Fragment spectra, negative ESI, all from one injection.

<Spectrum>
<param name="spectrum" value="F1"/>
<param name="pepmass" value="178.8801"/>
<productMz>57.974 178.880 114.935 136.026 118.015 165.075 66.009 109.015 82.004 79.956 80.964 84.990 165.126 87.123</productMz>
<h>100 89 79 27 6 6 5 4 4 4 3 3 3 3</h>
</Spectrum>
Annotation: Likely inorganic or metal-containing ion. Retention 708 s. Collision energy 30.

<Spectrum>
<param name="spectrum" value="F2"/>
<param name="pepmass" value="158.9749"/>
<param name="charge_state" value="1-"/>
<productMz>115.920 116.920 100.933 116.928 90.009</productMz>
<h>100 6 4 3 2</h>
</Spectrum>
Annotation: Likely inorganic or metal-containing ion. Retention 715 s. Collision energy 30.

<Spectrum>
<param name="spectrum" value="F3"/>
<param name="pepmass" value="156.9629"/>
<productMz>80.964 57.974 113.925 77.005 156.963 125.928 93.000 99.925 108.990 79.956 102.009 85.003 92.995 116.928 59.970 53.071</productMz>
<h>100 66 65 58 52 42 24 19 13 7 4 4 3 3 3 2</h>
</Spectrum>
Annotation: Likely inorganic or metal-containing ion. Retention 714 s. Collision energy 30.

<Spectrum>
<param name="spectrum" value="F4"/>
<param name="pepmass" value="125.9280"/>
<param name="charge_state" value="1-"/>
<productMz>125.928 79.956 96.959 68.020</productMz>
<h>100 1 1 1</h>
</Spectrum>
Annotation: Likely inorganic or metal-containing ion. This scan alone may not settle the call. Retention 714 s. Collision energy 30.

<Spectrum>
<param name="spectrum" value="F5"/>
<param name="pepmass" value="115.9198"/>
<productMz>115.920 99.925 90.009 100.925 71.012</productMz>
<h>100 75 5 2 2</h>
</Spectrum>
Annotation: Likely inorganic or metal-containing ion. Retention 708 s. Collision energy 30.

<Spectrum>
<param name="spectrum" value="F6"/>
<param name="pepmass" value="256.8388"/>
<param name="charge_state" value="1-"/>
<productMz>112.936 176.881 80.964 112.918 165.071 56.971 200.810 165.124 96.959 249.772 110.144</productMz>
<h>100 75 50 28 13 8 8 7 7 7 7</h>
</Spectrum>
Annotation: Likely inorganic or metal-containing ion. Retention 714 s. Collision energy 30.

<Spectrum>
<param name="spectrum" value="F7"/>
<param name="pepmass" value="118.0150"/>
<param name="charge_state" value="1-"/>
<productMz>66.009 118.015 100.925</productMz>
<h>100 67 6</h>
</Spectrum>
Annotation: Tentative composition C3H4NO4-. This scan alone may not settle the call. Retention 710 s. Collision energy 30.

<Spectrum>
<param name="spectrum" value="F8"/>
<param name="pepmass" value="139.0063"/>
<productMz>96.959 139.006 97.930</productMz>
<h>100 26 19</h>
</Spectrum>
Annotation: Ion C3H7O4S-, likely [M-H]- of C3H8O4S; structure open. Retention 708 s. Collision energy 30.

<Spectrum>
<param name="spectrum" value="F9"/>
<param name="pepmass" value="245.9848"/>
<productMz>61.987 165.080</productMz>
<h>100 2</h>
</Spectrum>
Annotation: Likely inorganic or metal-containing ion. Retention 714 s. Collision energy 30.

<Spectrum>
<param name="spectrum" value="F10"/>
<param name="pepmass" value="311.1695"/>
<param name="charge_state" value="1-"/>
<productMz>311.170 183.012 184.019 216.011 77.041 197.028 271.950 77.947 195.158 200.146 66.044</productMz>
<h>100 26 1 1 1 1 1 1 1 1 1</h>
<annotation>"precursor" "C8H7O3S- loss of C9H20" "" "" "" "C9H9O3S- loss of C8H18" "" "" "" "" ""</annotation>
</Spectrum>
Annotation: [M-H]- of C17H28O3S; a weak lead is C11-LAS, CCCCCCC(CCCC)c1ccc(S(=O)(=O)O)cc1 or something close to it. This scan alone may not settle the call. Retention 715 s. Collision energy 30.
Possible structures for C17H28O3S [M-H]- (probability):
  4-undecan-3-ylbenzenesulfonic acid, CCCCCCCCC(CC)c1ccc(S(=O)(=O)O)cc1: 0.19
  C11-LAS, CCCCCCC(CCCC)c1ccc(S(=O)(=O)O)cc1: 0.13
  4-undecylbenzenesulfonic acid, CCCCCCCCCCCc1ccc(S(=O)(=O)O)cc1: 0.07
  4-undecan-2-ylbenzenesulfonic acid, CCCCCCCCCC(C)c1ccc(S(=O)(=O)O)cc1: 0.03
  not listed: 0.58

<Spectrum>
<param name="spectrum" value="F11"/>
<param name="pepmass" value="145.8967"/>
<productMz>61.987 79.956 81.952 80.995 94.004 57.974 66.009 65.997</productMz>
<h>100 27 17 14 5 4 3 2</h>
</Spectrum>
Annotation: Likely inorganic or metal-containing ion. The spectrum may be mixed. Retention 713 s. Collision energy 30.

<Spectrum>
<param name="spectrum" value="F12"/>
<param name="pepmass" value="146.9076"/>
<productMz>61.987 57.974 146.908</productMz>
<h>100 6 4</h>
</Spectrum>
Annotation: Likely inorganic or metal-containing ion. This scan alone may not settle the call. The spectrum may be mixed. Retention 714 s. Collision energy 30.

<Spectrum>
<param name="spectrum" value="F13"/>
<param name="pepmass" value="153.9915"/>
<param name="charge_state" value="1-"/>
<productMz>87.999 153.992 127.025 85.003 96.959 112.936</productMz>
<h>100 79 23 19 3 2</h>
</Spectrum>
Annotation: Tentative composition C3H5ClNO4-. Another ion of the same compound would help confirm this. Some main peaks are unassigned, so the spectrum may be mixed. Retention 710 s. Collision energy 30.

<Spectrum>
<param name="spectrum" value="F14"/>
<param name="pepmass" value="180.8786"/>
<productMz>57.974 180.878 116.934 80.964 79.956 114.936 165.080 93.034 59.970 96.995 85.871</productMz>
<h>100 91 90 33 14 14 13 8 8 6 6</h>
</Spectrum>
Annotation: Likely inorganic or metal-containing ion. Retention 712 s. Collision energy 30.

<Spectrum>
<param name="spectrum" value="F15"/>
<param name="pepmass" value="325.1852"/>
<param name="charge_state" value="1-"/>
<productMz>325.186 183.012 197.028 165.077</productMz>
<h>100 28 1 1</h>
<annotation>"precursor" "C8H7O3S- loss of C10H22" "C9H9O3S- loss of C9H20" ""</annotation>
</Spectrum>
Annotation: [M-H]- of C18H30O3S; a weak lead is Dodecylbenzenesulfonic acid, CCCCCCCCCCCCc1ccc(S(=O)(=O)O)cc1 or something close to it. Class: Benzene and substituted derivatives. This scan alone may not settle the call. Retention 712 s. Collision energy 30.
Possible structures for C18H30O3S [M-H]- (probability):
  Dodecylbenzenesulfonic acid, CCCCCCCCCCCCc1ccc(S(=O)(=O)O)cc1: 0.58
  4-dodecan-3-ylbenzenesulfonic acid, CCCCCCCCCC(CC)c1ccc(S(=O)(=O)O)cc1: 0.09
  not listed: 0.33

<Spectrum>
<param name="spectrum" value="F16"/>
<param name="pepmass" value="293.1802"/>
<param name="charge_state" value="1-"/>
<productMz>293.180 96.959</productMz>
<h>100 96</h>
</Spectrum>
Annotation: Composition C14H29O4S-; not identified further. This scan alone may not settle the call. Retention 709 s. Collision energy 30.

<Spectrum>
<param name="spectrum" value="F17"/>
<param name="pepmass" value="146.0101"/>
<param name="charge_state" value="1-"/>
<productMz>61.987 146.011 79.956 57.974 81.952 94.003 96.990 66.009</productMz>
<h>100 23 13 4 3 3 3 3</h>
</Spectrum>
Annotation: Likely inorganic or metal-containing ion. Retention 712 s. Collision energy 30.

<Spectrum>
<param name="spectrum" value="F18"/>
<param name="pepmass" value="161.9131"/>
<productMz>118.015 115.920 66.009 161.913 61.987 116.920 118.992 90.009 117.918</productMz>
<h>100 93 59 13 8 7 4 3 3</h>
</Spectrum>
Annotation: Likely inorganic or metal-containing ion. The spectrum may be mixed. Retention 709 s. Collision energy 30.

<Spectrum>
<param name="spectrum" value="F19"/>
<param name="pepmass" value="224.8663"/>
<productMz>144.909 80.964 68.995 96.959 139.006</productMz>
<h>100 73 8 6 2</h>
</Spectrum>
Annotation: Likely inorganic or metal-containing ion. Retention 713 s. Collision energy 30.

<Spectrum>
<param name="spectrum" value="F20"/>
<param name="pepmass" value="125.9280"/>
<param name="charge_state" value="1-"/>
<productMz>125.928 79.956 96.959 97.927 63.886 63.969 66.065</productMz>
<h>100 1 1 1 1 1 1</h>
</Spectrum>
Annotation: Likely inorganic or metal-containing ion. Retention 707 s. Collision energy 30.

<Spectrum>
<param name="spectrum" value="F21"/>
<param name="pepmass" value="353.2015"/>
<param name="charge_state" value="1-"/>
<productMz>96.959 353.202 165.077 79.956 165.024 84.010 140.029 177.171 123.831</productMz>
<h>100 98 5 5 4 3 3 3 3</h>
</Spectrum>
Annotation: Composition C16H33O6S-; not identified further. Another ion of the same compound would help confirm this. Retention 709 s. Collision energy 30.

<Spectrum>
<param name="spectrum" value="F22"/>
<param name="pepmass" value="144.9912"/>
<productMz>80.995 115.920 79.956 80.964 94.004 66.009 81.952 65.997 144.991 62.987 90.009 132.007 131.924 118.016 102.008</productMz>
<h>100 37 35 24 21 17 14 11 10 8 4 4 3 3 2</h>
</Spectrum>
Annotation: Likely inorganic or metal-containing ion. This scan alone may not settle the call. Retention 707 s. Collision energy 30.

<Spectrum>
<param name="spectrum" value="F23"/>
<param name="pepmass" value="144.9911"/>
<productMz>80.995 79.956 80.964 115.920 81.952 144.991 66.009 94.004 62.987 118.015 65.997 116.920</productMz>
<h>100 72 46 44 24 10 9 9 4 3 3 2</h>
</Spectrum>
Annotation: Likely inorganic or metal-containing ion. Retention 715 s. Collision energy 30.

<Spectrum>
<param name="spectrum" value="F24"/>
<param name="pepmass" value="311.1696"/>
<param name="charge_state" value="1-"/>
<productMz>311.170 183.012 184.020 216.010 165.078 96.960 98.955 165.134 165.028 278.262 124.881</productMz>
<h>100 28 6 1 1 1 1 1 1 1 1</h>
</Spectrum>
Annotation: Tentative composition C17H27O3S-. This scan alone may not settle the call. Retention 707 s. Collision energy 30.

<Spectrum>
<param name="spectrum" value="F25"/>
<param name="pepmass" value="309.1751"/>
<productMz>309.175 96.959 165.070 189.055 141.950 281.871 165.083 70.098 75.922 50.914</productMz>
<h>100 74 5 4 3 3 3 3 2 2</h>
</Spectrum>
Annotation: Tentative composition C14H29O5S-. This scan alone may not settle the call. Retention 714 s. Collision energy 30.

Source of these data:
Source: Homo sapiens
Mass spectrometer: Thermo Q Exactive Orbitrap
Time: 24 h
Treatment: normoxia (control)
Material: cultured cells
Method: negative mode, reversed phase
Strain: 5637 bladder cancer cell line
This injection: chromatography: Reversed phase; Acquity UPLC HSS T3 (150 x 2.1mm,1.8um)
Data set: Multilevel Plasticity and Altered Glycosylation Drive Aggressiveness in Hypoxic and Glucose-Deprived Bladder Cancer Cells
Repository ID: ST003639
